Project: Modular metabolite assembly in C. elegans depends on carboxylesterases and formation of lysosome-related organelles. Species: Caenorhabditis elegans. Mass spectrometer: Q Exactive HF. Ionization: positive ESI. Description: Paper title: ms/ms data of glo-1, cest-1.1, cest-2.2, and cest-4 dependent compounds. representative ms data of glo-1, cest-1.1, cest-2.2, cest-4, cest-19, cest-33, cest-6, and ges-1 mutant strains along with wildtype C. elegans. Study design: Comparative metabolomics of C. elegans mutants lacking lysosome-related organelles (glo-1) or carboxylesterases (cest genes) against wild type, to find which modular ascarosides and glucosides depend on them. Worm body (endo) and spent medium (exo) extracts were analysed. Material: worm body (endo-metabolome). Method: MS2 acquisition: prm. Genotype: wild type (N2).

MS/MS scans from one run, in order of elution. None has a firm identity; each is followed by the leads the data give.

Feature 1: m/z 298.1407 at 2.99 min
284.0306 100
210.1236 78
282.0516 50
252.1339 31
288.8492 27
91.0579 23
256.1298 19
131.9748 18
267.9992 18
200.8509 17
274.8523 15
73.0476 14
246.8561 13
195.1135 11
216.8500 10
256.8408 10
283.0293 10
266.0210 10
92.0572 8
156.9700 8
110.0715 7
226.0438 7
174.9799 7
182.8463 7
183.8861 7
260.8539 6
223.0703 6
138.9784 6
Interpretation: Losses from the precursor: C2H2O to 256.1298. Fragments with one fitting formula: 110.0715 C5H8N3+.

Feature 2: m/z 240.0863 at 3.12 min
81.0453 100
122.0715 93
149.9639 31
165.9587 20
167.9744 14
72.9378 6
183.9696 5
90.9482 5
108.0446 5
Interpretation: Fragments with one fitting formula: 122.0715 C6H8N3+, 81.0453 C4H5N2+.

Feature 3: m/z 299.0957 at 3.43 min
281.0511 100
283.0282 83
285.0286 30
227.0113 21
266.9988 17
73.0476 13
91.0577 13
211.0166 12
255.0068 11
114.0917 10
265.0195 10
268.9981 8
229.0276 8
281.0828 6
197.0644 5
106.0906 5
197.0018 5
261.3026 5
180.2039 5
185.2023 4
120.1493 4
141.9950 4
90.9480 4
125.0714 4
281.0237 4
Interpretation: Reads as siloxane background ion.

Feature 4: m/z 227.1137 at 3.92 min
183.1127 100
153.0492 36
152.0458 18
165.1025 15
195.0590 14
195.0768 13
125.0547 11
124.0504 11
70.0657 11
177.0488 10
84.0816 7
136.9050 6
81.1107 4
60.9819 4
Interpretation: Likely formula C9H14N4O3 ([M+H]+, ion C9H15N4O3+).

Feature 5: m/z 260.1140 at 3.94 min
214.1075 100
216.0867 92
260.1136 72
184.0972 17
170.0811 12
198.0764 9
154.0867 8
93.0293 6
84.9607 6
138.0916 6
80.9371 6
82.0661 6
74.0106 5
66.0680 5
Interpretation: Tentative composition C11H18NO6+.
Fragment ions: 260.1136 C11H18NO6+ precursor | 216.0867 C9H14NO5+ (loss of C2H4O) | 214.1075 C10H16NO4+ (loss of CH2O2) | 198.0764 C9H12NO4+ (loss of C2H6O2) | 184.0972 C9H14NO3+ (loss of C2H4O3) | 170.0811 C8H12NO3+ (loss of C3H6O3) | 154.0867 C8H12NO2+ | 138.0916 C8H12NO+ | 82.0661 C5H8N+

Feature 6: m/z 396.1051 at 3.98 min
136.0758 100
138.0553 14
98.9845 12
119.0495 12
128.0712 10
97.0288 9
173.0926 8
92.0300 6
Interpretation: Fragments with one fitting formula: 173.0926 C7H13N2O3+, 138.0553 C7H8NO2+, 136.0758 C8H10NO+, 128.0712 C6H10NO2+, 97.0288 C5H5O2+. Commonly read as 136.0758 (tyrosine immonium), though other structures fit.

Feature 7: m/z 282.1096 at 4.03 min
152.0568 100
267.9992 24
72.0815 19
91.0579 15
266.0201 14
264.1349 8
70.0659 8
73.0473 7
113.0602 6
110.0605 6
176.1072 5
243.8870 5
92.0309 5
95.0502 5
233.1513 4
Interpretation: Fragments with one fitting formula: 113.0602 C6H9O2+, 110.0605 C6H8NO+, 72.0815 C4H10N+, 70.0659 C4H8N+.

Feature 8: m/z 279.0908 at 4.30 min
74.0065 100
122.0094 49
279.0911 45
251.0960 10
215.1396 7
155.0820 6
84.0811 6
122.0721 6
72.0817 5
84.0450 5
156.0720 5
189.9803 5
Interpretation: Tentative composition C12H15N4O2S+.
Fragment ions: 279.0911 C12H15N4O2S+ precursor | 251.0960 C11H15N4OS+ (loss of CO) | 155.0820 C7H11N2O2+ | 122.0721 C6H8N3+ | 84.0811 C5H10N+ | 84.0450 C4H6NO+ | 74.0065 C2H4NS+ | 72.0817 C4H10N+

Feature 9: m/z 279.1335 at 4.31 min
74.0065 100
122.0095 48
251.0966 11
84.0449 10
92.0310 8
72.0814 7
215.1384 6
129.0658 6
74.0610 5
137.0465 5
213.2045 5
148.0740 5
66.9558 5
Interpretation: Ion formula C14H19N2O4+; adduct and structure open. This scan alone may not settle the call. Much of the strong signal is not assigned to this ion.

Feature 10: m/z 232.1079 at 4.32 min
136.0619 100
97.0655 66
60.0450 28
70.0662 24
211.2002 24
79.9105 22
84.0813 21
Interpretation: Fragments with one fitting formula: 97.0655 C6H9O+, 84.0813 C5H10N+, 60.0450 C2H6NO+. Commonly read as 84.0813 (lysine or pipecolate immonium), though other structures fit.

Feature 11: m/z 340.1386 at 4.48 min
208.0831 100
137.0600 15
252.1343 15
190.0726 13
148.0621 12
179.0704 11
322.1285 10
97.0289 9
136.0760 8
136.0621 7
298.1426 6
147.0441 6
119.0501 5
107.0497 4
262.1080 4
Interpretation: Losses from the precursor: C8H13NO5 to 137.0600. Fragments with one fitting formula: 148.0621 C6H6N5+, 136.0760 C8H10NO+, 136.0621 C5H6N5+, 97.0289 C5H5O2+.

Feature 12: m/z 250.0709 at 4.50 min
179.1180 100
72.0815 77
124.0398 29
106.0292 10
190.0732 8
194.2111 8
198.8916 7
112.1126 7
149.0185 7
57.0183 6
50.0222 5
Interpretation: Fragments with one fitting formula: 124.0398 C6H6NO2+, 72.0815 C4H10N+.

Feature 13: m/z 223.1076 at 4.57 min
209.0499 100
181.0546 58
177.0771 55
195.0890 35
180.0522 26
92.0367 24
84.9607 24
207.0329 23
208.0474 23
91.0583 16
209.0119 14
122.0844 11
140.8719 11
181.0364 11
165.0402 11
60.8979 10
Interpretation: Ion formula C11H15N2O3+; adduct and structure open. This scan alone may not settle the call. Much of the strong signal is not assigned to this ion.

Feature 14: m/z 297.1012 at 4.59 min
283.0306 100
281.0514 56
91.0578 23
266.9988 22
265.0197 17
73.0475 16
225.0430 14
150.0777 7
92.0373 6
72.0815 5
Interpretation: Reads as siloxane background ion.

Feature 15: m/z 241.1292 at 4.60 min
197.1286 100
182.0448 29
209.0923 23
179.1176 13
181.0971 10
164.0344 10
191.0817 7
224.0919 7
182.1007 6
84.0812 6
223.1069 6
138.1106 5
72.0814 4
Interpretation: Candidate ion formulas, none certain: C10H17N4O3+ (56% of fragment height). Top candidate: [M+H]+ of C10H16N4O3. If C10H17N4O3+: fragment formulas: 181.0971 C9H13N2O2+, 84.0812 C5H10N+, 72.0814 C4H10N+.
